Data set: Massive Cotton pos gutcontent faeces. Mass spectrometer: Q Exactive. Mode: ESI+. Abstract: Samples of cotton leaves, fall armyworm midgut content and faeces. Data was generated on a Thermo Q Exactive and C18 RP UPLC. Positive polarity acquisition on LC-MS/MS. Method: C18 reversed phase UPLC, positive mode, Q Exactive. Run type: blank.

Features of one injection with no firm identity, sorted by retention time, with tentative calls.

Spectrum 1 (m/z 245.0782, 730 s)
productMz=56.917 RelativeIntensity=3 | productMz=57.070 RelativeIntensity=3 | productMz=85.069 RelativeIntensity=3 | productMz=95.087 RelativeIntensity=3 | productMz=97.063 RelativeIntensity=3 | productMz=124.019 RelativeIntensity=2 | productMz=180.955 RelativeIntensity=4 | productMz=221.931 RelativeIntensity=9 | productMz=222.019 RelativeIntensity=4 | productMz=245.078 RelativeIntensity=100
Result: Composition C12H14NaO4+; not identified further. Another ion of the same compound would help confirm this.

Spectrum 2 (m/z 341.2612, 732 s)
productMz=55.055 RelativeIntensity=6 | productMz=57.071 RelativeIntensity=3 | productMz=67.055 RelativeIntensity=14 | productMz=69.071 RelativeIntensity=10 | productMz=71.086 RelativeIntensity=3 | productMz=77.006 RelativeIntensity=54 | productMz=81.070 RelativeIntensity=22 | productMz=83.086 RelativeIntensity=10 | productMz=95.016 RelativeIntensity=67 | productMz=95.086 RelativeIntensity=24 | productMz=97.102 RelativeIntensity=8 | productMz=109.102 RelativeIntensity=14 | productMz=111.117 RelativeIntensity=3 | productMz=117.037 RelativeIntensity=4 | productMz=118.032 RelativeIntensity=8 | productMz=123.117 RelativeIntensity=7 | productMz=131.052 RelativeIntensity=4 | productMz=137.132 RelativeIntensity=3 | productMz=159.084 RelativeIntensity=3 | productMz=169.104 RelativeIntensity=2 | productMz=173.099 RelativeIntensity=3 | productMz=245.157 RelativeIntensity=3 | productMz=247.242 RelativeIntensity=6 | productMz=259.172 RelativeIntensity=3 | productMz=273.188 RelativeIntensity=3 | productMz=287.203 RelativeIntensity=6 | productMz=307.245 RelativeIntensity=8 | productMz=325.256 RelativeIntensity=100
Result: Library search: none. No confident formula. Small ions: 123.117 C9H15+, 109.102 C8H13+, 97.102 C7H13+, 95.086 C7H11+, 83.086 C6H11+, 81.070 C6H9+, 69.071 C5H9+, 67.055 C5H7+, 55.055 C4H7+.

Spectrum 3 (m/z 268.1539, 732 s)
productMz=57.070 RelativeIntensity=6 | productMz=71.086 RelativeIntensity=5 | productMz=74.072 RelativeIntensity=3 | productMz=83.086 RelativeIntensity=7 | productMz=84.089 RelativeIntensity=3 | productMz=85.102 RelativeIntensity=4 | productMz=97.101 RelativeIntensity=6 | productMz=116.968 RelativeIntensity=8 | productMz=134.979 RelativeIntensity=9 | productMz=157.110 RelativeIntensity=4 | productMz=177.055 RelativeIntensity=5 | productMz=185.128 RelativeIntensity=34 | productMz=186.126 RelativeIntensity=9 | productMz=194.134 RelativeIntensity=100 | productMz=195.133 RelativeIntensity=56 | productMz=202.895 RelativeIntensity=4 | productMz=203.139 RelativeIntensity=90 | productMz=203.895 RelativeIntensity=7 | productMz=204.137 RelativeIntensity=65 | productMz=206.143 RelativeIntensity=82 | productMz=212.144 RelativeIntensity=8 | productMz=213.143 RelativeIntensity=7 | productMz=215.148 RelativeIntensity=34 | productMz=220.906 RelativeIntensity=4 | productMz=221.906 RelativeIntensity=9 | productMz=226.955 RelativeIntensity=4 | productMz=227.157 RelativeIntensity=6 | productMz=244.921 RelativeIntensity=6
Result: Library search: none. No confident formula. Small ions: 97.101 C7H13+, 83.086 C6H11+, 57.070 C4H9+.

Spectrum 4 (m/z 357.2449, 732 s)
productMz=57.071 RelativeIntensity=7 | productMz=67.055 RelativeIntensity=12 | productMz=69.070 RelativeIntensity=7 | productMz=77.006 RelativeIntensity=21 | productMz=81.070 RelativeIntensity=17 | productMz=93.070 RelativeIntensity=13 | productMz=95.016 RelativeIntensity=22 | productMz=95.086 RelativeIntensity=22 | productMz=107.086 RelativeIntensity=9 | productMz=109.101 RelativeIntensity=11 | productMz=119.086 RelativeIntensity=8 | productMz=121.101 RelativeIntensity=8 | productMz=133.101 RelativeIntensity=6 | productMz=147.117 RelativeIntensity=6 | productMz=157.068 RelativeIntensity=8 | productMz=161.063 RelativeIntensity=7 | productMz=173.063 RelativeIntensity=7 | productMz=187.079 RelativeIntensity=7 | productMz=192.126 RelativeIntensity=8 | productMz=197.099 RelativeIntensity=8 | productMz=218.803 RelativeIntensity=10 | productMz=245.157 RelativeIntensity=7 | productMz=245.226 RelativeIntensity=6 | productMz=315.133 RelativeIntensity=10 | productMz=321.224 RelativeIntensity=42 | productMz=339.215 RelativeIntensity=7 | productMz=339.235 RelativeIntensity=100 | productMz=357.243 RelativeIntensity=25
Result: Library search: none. No confident formula. Precursor loses H2O to 339.235, 2 H2O to 321.224. Small ions: 147.117 C11H15+, 133.101 C10H13+, 121.101 C9H13+, 119.086 C9H11+, 109.101 C8H13+, 107.086 C8H11+, 95.086 C7H11+, 93.070 C7H9+, 81.070 C6H9+, 69.070 C5H9+, 67.055 C5H7+, 57.071 C4H9+.

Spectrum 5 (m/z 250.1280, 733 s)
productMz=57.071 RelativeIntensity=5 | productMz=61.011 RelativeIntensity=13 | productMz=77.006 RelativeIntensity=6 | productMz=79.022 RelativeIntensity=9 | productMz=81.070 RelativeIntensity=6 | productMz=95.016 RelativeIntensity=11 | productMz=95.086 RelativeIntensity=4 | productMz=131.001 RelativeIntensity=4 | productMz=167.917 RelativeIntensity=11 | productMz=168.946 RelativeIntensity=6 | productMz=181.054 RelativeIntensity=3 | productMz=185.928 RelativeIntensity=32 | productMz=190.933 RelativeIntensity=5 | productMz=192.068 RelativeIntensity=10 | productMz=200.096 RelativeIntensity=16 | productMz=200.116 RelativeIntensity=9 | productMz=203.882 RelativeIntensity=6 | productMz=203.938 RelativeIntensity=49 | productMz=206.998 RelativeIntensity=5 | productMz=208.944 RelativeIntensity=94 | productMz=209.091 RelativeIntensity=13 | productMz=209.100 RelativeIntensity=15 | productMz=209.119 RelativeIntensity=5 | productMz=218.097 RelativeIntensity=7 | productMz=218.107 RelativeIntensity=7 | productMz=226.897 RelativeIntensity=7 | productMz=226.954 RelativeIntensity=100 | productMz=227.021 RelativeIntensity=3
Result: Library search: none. No confident formula. Small ions: 81.070 C6H9+, 57.071 C4H9+.

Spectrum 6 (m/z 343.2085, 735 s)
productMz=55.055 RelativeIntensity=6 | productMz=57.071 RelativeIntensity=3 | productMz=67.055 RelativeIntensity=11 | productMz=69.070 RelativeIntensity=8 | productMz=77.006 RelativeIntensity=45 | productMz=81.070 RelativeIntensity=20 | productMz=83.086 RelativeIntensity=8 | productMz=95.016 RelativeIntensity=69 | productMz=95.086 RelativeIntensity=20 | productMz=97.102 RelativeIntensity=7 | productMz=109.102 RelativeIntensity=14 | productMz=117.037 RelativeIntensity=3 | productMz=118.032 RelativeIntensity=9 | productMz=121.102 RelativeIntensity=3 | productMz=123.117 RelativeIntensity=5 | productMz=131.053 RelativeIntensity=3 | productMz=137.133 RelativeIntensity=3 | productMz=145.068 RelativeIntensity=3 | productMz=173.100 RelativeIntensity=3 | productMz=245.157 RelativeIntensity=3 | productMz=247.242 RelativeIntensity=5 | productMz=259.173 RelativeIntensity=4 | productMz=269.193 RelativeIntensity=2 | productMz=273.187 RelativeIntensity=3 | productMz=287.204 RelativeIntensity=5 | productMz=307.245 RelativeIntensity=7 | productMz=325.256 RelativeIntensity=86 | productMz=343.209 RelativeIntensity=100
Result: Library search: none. No confident formula. Small ions: 123.117 C9H15+, 109.102 C8H13+, 97.102 C7H13+, 95.086 C7H11+, 83.086 C6H11+, 81.070 C6H9+, 69.070 C5H9+, 67.055 C5H7+, 55.055 C4H7+.

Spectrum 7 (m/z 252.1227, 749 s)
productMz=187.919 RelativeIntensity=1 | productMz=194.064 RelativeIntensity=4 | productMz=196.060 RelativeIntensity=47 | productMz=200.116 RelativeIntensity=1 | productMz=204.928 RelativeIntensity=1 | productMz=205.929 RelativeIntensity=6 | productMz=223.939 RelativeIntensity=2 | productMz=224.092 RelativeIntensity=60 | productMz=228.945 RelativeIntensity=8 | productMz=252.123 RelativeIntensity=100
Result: Likely CCOC(=O)c1cc(C(=O)OCC)c(C)nc1C (C13H17NO4, [M+H]+). Estimated probability 0.72.
Fragment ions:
  196.060 = C9H10NO4+
  224.092 = C11H14NO4+
  252.123 = precursor
Chance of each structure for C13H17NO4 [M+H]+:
  CCOC(=O)c1cc(C(=O)OCC)c(C)nc1C: 0.72
  diethyl 2-ethylpyridine-3,5-dicarboxylate, CCOC(=O)c1cnc(CC)c(C(=O)OCC)c1: 0.08
  not listed: 0.20

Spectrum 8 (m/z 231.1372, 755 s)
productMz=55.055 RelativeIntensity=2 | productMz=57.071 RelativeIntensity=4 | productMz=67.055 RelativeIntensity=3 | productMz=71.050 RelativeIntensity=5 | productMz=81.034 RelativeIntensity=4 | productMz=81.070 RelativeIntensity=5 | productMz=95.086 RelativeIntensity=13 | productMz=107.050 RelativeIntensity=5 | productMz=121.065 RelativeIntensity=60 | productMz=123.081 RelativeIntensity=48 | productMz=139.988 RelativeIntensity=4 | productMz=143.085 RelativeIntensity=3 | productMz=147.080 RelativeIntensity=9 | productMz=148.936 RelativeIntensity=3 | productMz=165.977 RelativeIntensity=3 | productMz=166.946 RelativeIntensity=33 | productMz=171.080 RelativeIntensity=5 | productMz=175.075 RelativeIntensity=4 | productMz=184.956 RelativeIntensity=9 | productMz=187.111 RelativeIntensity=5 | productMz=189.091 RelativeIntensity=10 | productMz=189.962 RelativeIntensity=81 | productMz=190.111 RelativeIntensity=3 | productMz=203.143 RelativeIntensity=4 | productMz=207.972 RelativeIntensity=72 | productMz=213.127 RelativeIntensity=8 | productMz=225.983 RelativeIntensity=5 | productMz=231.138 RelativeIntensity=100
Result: Tentative composition C15H19O2+.

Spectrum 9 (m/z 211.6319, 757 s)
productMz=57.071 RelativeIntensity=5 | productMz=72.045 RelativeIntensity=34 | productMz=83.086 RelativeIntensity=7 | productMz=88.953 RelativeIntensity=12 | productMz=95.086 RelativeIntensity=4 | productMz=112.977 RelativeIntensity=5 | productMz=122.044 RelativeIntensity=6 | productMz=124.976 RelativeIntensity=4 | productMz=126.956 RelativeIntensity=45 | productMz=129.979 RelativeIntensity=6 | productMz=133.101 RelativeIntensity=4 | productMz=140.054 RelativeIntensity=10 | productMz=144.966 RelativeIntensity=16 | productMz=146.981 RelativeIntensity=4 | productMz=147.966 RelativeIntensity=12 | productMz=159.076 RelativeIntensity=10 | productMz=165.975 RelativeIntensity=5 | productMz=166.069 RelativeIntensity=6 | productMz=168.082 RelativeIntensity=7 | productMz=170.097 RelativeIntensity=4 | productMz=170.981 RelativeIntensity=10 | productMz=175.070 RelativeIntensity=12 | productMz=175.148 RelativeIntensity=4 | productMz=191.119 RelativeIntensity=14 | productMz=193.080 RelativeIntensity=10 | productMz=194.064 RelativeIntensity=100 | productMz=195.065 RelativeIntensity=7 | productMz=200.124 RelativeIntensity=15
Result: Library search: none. No confident formula.

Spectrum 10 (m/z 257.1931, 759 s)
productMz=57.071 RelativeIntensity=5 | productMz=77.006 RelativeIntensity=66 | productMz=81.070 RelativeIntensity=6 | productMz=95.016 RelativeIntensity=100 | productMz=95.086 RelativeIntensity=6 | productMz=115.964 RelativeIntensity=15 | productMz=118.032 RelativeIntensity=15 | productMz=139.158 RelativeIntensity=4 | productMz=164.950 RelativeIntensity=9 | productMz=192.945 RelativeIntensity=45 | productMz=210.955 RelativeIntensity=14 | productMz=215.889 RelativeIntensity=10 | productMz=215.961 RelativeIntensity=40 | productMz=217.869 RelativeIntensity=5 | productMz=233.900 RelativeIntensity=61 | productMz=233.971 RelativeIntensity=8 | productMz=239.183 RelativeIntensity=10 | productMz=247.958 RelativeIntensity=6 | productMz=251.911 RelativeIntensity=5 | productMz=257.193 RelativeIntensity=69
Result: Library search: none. No confident formula. Precursor loses H2O to 239.183. Small ions: 95.086 C7H11+, 81.070 C6H9+.

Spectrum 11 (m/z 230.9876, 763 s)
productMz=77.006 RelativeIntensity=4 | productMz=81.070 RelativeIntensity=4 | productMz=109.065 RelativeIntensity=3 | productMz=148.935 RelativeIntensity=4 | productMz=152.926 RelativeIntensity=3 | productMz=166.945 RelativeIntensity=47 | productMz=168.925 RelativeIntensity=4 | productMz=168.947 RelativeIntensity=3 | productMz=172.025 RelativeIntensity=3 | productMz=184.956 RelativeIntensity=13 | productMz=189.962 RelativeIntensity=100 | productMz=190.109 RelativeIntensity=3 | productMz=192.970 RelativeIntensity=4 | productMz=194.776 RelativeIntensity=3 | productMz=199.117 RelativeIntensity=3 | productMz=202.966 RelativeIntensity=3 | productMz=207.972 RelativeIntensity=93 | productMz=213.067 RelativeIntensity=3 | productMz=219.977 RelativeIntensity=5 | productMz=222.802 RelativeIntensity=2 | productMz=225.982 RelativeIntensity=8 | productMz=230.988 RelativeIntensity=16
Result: Reads as inorganic or metal-containing ion. Estimated probability 0.80.

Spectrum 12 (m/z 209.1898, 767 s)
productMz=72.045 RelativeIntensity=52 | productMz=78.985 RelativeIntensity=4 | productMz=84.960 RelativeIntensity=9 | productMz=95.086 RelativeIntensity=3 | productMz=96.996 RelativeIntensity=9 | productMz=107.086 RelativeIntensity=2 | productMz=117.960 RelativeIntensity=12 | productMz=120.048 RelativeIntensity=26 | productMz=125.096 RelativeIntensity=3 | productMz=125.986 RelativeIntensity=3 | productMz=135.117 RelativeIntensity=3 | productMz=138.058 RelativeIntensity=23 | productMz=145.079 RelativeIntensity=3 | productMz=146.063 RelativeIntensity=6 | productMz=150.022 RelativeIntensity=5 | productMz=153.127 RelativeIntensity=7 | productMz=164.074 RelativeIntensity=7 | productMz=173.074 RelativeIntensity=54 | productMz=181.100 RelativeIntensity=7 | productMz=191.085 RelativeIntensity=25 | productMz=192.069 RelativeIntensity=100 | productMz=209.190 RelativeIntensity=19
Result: Tentative composition C14H25O+. Another ion of the same compound would help confirm this. Much of the strong signal is not assigned to this ion.

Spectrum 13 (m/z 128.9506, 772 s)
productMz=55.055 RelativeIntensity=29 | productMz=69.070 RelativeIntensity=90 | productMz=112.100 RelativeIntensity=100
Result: Tentative composition C2H3Cl2O2+.

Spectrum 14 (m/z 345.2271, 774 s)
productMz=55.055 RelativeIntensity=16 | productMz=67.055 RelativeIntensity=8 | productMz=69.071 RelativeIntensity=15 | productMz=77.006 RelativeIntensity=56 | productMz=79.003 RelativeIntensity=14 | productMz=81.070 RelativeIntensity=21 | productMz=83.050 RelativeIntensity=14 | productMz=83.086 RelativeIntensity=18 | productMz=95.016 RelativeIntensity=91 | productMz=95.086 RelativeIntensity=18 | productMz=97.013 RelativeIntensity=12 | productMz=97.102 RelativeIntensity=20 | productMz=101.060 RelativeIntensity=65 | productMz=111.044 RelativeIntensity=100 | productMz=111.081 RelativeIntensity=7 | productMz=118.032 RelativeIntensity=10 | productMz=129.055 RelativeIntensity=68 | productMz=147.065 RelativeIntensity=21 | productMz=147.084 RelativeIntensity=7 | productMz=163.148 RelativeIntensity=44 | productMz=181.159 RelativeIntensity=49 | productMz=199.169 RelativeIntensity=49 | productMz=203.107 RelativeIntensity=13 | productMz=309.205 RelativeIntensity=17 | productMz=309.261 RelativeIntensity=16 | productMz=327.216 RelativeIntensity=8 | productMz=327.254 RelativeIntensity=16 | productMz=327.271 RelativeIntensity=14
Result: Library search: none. No confident formula. Precursor loses C6H10O4 to 199.169. Small ions: 163.148 C12H19+, 129.055 C6H9O3+, 111.081 C7H11O+, 111.044 C6H7O2+, 101.060 C5H9O2+, 97.102 C7H13+, 95.086 C7H11+, 83.086 C6H11+, 83.050 C5H7O+, 81.070 C6H9+, 69.071 C5H9+, 67.055 C5H7+, 55.055 C4H7+.

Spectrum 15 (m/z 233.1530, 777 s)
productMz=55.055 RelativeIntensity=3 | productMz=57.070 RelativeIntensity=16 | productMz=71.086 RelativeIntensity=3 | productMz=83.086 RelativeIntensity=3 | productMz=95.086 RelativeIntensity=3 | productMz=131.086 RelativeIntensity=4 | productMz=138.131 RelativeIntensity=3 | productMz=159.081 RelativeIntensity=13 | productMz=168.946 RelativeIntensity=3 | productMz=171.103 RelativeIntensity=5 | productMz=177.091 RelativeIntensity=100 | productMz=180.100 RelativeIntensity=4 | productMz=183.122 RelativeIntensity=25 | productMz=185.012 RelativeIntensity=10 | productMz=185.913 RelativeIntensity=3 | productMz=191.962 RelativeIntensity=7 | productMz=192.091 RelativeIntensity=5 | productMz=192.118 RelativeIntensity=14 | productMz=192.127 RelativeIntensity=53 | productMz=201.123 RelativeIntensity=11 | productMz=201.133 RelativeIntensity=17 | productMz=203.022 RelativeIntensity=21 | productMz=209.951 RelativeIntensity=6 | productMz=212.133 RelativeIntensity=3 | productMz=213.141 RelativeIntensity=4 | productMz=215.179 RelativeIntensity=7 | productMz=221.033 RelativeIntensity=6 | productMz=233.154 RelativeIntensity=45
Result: Tentative composition C15H21O2+.

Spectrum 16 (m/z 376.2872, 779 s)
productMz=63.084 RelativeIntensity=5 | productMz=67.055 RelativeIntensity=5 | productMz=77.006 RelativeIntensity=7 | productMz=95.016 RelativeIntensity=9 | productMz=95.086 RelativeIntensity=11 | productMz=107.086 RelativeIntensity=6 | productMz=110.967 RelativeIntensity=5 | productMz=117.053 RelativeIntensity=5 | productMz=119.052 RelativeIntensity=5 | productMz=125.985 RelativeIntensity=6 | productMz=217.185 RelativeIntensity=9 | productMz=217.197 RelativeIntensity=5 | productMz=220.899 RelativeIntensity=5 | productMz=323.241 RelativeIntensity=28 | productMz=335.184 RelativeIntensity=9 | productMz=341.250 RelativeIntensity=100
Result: Tentative composition C20H42NO3S+.

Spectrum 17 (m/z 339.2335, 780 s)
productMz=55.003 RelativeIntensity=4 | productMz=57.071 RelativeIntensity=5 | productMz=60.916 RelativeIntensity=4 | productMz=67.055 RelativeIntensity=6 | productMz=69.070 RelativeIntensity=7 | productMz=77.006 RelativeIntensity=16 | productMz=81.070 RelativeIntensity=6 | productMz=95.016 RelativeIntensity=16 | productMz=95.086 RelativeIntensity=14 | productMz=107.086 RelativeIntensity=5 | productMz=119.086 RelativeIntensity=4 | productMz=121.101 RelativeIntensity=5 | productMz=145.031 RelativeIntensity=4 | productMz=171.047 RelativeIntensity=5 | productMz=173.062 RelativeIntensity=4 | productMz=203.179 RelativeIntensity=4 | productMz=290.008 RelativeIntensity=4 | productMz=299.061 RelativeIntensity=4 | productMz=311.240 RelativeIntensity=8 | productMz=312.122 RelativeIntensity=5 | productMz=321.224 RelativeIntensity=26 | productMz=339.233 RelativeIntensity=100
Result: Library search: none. Formula candidates: C20H35O2S+ 0.73. If C20H35O2S+: peaks explained: 321.224 C20H33OS+, 311.240 C19H35OS+, 203.179 C15H23+, 171.047 C8H11O2S+, 145.031 C6H9O2S+, 121.101 C9H13+, 119.086 C9H11+, 107.086 C8H11+, 95.086 C7H11+, 95.016 C2H7O2S+, 81.070 C6H9+, 77.006 C2H5OS+, 69.070 C5H9+, 67.055 C5H7+, 57.071 C4H9+. Precursor loses H2O to 321.224, CO to 311.240.

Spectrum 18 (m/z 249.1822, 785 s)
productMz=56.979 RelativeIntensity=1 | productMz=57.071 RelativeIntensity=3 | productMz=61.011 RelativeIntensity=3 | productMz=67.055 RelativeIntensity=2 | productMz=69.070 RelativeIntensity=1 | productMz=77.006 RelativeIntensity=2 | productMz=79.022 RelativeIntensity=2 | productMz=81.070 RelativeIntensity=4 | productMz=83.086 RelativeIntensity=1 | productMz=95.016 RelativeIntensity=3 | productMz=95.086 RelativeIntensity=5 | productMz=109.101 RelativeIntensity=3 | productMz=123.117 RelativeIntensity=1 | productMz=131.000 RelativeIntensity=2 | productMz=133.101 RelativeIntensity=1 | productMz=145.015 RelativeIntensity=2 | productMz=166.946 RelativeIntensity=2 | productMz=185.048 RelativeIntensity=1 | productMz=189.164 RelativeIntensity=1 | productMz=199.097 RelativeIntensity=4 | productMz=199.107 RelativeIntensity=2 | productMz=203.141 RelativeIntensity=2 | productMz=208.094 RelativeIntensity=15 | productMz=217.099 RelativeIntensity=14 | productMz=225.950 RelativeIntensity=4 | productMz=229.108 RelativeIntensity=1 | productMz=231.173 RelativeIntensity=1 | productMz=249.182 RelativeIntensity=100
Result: Composition C14H26NaO2+; not identified further. Another ion of the same compound would help confirm this.

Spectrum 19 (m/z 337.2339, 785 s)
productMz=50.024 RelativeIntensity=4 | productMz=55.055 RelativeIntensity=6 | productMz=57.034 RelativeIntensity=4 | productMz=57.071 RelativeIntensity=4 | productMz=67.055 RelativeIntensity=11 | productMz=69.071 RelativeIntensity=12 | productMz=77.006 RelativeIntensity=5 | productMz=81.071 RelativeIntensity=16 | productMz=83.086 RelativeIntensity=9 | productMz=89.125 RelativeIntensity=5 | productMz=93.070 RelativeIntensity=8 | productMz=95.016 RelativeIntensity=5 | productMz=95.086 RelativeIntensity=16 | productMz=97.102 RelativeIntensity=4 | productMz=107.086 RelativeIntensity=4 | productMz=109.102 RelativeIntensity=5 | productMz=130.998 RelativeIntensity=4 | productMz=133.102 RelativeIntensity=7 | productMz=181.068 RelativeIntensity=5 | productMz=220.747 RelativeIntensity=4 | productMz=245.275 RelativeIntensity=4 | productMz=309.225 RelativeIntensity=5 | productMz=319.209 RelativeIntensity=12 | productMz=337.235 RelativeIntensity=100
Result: Tentative composition C18H34NaO4+. Estimated probability 0.53.
Fragment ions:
  55.055 = C4H7+
  57.034 = C3H5O+
  57.071 = C4H9+
  67.055 = C5H7+
  69.071 = C5H9+
  81.071 = C6H9+
  83.086 = C6H11+
  93.070 = C7H9+
  95.086 = C7H11+
  97.102 = C7H13+
  107.086 = C8H11+
  109.102 = C8H13+
  133.102 = C10H13+
  337.235 = precursor
